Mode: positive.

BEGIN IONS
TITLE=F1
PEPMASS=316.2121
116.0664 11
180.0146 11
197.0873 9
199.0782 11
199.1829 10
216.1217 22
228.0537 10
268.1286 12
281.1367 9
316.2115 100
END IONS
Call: Ion formula probably C16H30NO5+. This scan alone may not settle the call. Retention 121 s.

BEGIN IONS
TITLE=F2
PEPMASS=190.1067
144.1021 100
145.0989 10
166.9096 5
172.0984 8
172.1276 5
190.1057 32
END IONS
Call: Ion formula C8H16NO4+; adduct and structure open. Class: Carboxylic acids and derivatives. This scan alone may not settle the call. Confidence 0.96. Retention 122 s.
Peak assignments: 144.1021 C7H14NO2+ | 190.1057 C8H16NO4+ precursor

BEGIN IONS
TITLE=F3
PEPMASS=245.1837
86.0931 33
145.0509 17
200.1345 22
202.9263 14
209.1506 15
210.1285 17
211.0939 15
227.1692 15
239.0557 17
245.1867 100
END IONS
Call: Ion formula C12H25N2O3+; adduct and structure open. This scan alone may not settle the call. Some main peaks are unassigned, so the spectrum may be mixed. Retention 122 s.

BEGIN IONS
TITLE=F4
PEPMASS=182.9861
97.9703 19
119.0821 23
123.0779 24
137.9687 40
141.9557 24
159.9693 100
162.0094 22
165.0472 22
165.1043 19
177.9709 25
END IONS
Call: Reads as inorganic or metal-containing ion. This scan alone may not settle the call. Confidence 0.71. Retention 122 s.

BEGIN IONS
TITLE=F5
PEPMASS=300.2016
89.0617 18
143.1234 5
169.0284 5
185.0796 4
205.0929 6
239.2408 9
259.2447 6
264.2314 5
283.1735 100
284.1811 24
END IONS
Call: Ion formula probably C12H30NO7+. This ion alone may not settle the call. Confidence 0.73. Retention 126 s.
Peak assignments: 283.1735 C12H27O7+

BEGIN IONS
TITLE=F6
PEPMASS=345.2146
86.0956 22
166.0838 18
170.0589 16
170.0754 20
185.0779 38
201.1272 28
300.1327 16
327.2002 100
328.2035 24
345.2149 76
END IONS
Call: Ion formula probably C15H29N4O5+. This scan alone may not settle the call. Confidence 0.50. Retention 127 s.
Peak assignments: 86.0956 C5H12N+ | 170.0589 C11H8NO+ | 327.2002 C15H27N4O4+ | 345.2149 C15H29N4O5+ precursor

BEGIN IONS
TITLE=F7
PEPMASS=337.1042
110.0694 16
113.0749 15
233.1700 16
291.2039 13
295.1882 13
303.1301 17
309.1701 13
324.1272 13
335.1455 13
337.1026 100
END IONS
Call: Ion formula probably C18H18NaO5+. This ion alone may not settle the call. Some main peaks are unassigned, so the spectrum may be mixed. Retention 128 s.

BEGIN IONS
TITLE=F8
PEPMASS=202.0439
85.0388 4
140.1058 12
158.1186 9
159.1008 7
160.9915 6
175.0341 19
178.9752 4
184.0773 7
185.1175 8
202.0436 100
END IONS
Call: Ion formula probably C10H8N3S+. Retention 130 s.

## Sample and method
Organism or sample type: Homo sapiens
Instrument: maXis
Preparation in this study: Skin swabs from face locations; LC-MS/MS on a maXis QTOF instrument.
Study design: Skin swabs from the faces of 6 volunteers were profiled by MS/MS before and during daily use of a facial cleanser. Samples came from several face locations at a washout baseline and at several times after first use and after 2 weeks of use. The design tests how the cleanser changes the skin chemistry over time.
This injection: material: facial skin swab; treatment: Colgate facial cleanser; time: day 14, 4 hours after use
Dataset: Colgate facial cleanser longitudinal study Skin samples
Keywords: Facial cleanser, skin, temporal
MassIVE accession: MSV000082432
